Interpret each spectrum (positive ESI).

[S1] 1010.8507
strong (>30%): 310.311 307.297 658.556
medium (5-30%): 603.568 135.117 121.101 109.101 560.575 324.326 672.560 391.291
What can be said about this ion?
Ion formula probably C60H117NO8P+. RT 1237 s. Collision energy 30.
Chance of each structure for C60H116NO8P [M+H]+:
  CCCCCC=CCC=CCCCCCCCCOCC(COP(=O)(O)OCCNC(=O)CCCCCCCCCCCCCCCCC)OC(=O)CCCCCCCCCCCCCCCCCC (10%)
  none of these (90%)
Peak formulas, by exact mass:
  560.575 = C38H74NO+
  324.326 = C21H42NO+
  310.311 = C20H40NO+
  135.117 = C10H15+
  121.101 = C9H13+
  109.101 = C8H13+

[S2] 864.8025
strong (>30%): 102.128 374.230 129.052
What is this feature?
Ion formula probably C54H106NO6+. A better scan would help confirm this. RT 1236 s. Collision energy 30.

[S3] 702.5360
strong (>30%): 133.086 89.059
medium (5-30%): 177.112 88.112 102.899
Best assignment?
C35H76NO12+; most likely C35H72O12 as [M+NH4]+. No structure assigned. Likely class: Organooxygen compounds. RT 1237 s. Collision energy 30.
Chance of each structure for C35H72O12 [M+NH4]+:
  CCCCCCCCCCCCCOCCOCCOCCOCCOCCOCCOCCOCCOCCOCCOCCO (49%)
  CC(C)CCCCCCCCCCOCCOCCOCCOCCOCCOCCOCCOCCOCCOCCOCCO (3%)
  none of these (48%)
Peak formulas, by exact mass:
  177.112 = C8H17O4+
  133.086 = C6H13O3+
  89.059 = C4H9O2+

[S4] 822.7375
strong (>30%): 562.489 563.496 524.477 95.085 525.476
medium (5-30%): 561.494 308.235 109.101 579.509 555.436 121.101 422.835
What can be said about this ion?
By mass alone: 121.101 C9H13+, 109.101 C8H13+, 95.085 C7H11+. RT 1236 s. Collision energy 30.

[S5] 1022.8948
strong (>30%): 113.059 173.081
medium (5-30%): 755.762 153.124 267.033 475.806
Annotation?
By mass alone: 173.081 C9H9N4+, 113.059 C6H9O2+. RT 1237 s. Collision energy 30.

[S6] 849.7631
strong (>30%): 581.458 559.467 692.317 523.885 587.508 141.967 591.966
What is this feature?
Ion formula probably C52H101N2O6+. Another ion of the same compound would help confirm this. The spectrum may be mixed. RT 1236 s. Collision energy 30.

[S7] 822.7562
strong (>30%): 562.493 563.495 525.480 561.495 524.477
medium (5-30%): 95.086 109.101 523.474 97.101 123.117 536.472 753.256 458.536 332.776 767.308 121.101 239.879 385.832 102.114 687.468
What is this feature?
Ion formula probably C51H100NO6+. RT 1237 s. Collision energy 30.

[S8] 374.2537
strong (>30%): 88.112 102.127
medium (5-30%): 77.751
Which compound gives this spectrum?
Ion formula probably C19H36NO6+. A better scan would help confirm this. The spectrum may be mixed. RT 1236 s. Collision energy 30.
Peak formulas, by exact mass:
  102.127 = C6H16N+
  88.112 = C5H14N+

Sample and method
Organism or sample type: Caenorhabditis elegans
MS platform: Thermo Orbitrap ID-X Tribrid
This injection: material: whole worms (day 1 adults); time: day 1 adult; genotype: osm-8(dr170) mutant; method: positive mode lipidomics, C18; medium: NGM plates with OP50, 51 mM NaCl; sample source: C.Elegans tissue
Project: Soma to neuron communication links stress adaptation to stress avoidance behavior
